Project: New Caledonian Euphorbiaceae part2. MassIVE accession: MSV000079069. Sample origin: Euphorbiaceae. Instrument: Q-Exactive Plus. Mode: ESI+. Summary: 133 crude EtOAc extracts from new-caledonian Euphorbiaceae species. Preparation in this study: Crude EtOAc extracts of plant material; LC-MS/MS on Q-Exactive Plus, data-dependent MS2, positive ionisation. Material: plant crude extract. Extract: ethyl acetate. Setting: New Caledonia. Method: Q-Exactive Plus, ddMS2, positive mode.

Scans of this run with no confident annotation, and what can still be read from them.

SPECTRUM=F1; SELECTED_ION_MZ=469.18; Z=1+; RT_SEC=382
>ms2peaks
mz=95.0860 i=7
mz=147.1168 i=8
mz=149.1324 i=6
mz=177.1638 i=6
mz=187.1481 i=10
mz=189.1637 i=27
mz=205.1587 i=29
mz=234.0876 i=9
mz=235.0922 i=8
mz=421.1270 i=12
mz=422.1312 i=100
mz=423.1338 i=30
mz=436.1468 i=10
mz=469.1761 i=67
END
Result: Low-mass fragments fit 149.1324 C11H17+, 147.1168 C11H15+, 95.0860 C7H11+.

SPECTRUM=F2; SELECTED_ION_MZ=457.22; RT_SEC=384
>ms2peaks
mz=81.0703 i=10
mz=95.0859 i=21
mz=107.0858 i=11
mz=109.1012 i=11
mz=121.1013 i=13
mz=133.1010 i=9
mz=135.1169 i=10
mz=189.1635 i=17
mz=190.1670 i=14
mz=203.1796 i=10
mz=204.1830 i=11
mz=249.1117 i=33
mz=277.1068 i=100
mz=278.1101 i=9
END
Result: Low-mass fragments fit 135.1169 C10H15+, 133.1010 C10H13+, 121.1013 C9H13+, 109.1012 C8H13+, 107.0858 C8H11+, 95.0859 C7H11+, 81.0703 C6H9+.

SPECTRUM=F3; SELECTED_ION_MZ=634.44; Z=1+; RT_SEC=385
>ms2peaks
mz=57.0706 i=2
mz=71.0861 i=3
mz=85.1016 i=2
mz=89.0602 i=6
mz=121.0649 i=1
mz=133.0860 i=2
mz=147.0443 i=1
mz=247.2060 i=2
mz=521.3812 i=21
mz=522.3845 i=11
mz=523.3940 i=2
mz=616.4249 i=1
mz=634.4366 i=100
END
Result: Low-mass fragments fit 133.0860 C6H13O3+, 89.0602 C4H9O2+, 85.1016 C6H13+, 71.0861 C5H11+, 57.0706 C4H9+. Possible markers: 89.0602 (polyethylene glycol unit).
